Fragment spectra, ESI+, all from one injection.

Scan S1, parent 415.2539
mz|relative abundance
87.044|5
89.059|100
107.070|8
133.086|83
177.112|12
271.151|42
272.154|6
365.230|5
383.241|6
[M+H]+ of C18H38O10; best candidate, uncertain: Nonaethylene glycol, OCCOCCOCCOCCOCCOCCOCCOCCOCCO. Likely class: Organooxygen compounds. It comes off at 8.9 min.
Possible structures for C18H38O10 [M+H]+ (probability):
- 58% Nonaethylene glycol, OCCOCCOCCOCCOCCOCCOCCOCCOCCO
- 42% other
Peak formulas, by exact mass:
- 87.044 C4H7O2+
- 89.059 C4H9O2+
- 107.070 C4H11O3+
- 177.112 C8H17O4+

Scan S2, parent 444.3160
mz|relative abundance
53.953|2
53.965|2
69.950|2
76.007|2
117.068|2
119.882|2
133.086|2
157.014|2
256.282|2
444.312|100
The ion is C20H46NO9+. This scan alone may not settle the call. It comes off at 5.3 min.

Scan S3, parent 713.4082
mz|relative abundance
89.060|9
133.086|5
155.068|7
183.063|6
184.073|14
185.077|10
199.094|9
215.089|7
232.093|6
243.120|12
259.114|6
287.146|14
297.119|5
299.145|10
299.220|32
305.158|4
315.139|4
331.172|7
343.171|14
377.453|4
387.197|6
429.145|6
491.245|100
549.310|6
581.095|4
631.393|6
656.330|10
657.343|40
Precursor loses C4H8 to 657.343. Fragments with one fitting formula: 89.060 C4H9O2+. No formula scored well. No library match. It comes off at 9.2 min.

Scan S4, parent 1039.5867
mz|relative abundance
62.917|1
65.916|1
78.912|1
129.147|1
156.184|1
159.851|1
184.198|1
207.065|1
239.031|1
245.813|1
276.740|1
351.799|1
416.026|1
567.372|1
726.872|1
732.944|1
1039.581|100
Best ion formula, uncertain: C45H92NaO24+. Another ion of the same compound would help confirm this. It comes off at 4.9 min.

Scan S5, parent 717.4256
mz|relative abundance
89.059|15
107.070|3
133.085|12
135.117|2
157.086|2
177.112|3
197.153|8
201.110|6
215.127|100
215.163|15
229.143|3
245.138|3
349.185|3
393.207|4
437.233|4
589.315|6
Best ion formula, uncertain: C33H65O16+. Another ion of the same compound would help confirm this. It comes off at 6.8 min.
Peak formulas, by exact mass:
- 89.059 C4H9O2+
- 197.153 C12H21O2+
- 201.110 C10H17O4+
- 215.127 C11H19O4+
- 215.163 C12H23O3+

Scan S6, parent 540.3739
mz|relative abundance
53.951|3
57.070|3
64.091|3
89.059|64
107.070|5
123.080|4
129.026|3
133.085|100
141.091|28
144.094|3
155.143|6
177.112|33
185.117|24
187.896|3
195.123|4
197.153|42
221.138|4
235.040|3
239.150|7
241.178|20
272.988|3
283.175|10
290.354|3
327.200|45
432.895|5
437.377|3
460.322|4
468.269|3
Likely formula C26H50O10 ([M+NH4]+, ion C26H54NO10+). It comes off at 7.5 min.
Peak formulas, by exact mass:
- 89.059 C4H9O2+
- 107.070 C4H11O3+
- 141.091 C8H13O2+
- 155.143 C10H19O+
- 177.112 C8H17O4+
- 185.117 C10H17O3+
- 197.153 C12H21O2+
- 221.138 C10H21O5+
- 241.178 C14H25O3+
- 327.200 C14H31O8+

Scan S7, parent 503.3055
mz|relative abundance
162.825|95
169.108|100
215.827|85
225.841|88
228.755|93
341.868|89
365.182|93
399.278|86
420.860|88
The ion is C22H47O12+. This scan alone may not settle the call. It comes off at 5.4 min.

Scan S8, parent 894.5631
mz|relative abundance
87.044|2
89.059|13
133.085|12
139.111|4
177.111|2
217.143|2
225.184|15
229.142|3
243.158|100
Fragments with one fitting formula: 89.059 C4H9O2+. No formula scored well. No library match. It comes off at 7.9 min.

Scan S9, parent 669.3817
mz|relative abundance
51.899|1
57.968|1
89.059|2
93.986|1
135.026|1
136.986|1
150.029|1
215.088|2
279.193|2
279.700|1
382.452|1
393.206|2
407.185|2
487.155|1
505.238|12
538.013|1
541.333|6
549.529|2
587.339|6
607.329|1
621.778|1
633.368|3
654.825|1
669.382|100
Fragments with one fitting formula: 150.029 C6H4N3O2+, 89.059 C4H9O2+. No formula scored well. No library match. It comes off at 8.7 min.

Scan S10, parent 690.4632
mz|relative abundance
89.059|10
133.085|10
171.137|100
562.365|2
[M+NH4]+ of C32H64O14, probably CCCCCCCC(=O)OCCOCCOCCOCCOCCOCCOCCOCCOCCOCCOCCOCCO. Likely class: Fatty Acyls. It comes off at 8.3 min.
Possible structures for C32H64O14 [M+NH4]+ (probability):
- 76% CCCCCCCC(=O)OCCOCCOCCOCCOCCOCCOCCOCCOCCOCCOCCOCCO
- 24% other
Peak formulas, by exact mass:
- 89.059 C4H9O2+
- 171.137 C10H19O2+

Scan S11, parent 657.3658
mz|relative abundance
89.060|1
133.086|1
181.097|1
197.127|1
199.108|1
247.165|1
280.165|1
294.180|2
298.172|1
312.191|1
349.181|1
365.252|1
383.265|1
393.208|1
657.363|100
[M+Na]+ of C28H58O15; best candidate, uncertain: HO-PEG14-OH, OCCOCCOCCOCCOCCOCCOCCOCCOCCOCCOCCOCCOCCOCCO. Another ion of the same compound would help confirm this. It comes off at 4.9 min.
Peak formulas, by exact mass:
- 89.060 C4H9O2+
- 280.165 C16H24O4+•
- 294.180 C17H26O4+•
- 312.191 C17H28O5+•
- 349.181 C14H30NaO8+
- 365.252 C18H37O7+
- 393.208 C16H34NaO9+
- 657.363 C28H58NaO15+ (precursor)

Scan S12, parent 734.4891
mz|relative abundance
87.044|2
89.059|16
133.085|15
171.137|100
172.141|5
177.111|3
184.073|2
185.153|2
[M+NH4]+ of C34H68O15, probably CCCCCCCC(=O)OCCOCCOCCOCCOCCOCCOCCOCCOCCOCCOCCOCCOCCO. It comes off at 8.3 min.
Possible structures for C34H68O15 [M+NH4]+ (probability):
- 73% CCCCCCCC(=O)OCCOCCOCCOCCOCCOCCOCCOCCOCCOCCOCCOCCOCCO
- 4% CCCCC(CC)C(=O)OCCOCCOCCOCCOCCOCCOCCOCCOCCOCCOCCOCCOCCO
- 23% other
Peak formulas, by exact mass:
- 89.059 C4H9O2+
- 171.137 C10H19O2+

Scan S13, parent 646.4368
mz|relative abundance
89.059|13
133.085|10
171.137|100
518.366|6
[M+NH4]+ of C30H60O13, probably CCCCCCCC(=O)OCCOCCOCCOCCOCCOCCOCCOCCOCCOCCOCCO. Likely class: Fatty Acyls. It comes off at 8.3 min.
Possible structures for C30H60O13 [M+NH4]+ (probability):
- 72% CCCCCCCC(=O)OCCOCCOCCOCCOCCOCCOCCOCCOCCOCCOCCO
- 7% CCCCC(CC)C(=O)OCCOCCOCCOCCOCCOCCOCCOCCOCCOCCOCCO
- 21% other
Peak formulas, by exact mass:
- 89.059 C4H9O2+
- 171.137 C10H19O2+
- 518.366 C27H52NO8+

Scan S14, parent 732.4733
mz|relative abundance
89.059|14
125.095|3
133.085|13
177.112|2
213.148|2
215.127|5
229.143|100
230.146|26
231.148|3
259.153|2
Fragments with one fitting formula: 89.059 C4H9O2+. No formula scored well. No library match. It comes off at 7.3 min.

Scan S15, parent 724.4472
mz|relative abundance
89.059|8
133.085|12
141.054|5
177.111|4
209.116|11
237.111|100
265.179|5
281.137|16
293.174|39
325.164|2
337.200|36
Fragments with one fitting formula: 89.059 C4H9O2+. No formula scored well. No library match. It comes off at 8.4 min.

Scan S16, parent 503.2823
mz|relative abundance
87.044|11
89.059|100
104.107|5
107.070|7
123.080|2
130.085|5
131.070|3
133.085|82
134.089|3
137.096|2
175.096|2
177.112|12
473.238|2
Best ion formula, uncertain: C23H44NaO10+. Another ion of the same compound would help confirm this. It comes off at 7.6 min.
Peak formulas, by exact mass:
- 87.044 C4H7O2+
- 89.059 C4H9O2+
- 107.070 C4H11O3+
- 177.112 C8H17O4+

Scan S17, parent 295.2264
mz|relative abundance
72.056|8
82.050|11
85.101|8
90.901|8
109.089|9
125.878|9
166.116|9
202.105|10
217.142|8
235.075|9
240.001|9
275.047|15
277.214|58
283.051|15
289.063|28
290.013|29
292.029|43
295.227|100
The ion is C18H31O3+. It comes off at 9.1 min.

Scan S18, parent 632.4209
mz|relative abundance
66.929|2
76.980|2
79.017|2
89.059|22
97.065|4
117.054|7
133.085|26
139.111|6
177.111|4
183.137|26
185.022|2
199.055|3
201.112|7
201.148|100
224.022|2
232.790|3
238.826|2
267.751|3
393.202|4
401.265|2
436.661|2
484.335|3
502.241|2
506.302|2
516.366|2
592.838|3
Best ion formula, uncertain: C29H62NO13+. It comes off at 6.2 min.
Peak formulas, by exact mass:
- 89.059 C4H9O2+
- 117.054 C5H9O3+
- 139.111 C9H15O+
- 177.111 C8H17O4+
- 183.137 C11H19O2+
- 201.112 C10H17O4+
- 201.148 C11H21O3+

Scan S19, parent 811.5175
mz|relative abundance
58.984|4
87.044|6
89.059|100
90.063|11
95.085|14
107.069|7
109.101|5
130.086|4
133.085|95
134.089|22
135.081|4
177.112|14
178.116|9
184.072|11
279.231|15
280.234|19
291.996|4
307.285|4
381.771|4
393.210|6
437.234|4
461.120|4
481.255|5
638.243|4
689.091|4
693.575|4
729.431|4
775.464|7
Fragments with one fitting formula: 109.101 C8H13+, 107.069 C4H11O3+, 95.085 C7H11+, 89.059 C4H9O2+, 87.044 C4H7O2+. Often a marker: 89.059 (polyethylene glycol unit); isomers are possible. No formula scored well. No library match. It comes off at 9.0 min.

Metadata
Source given for the study: environmental samples
Mass spectrometer: LTQ Orbitrap Elite
Material: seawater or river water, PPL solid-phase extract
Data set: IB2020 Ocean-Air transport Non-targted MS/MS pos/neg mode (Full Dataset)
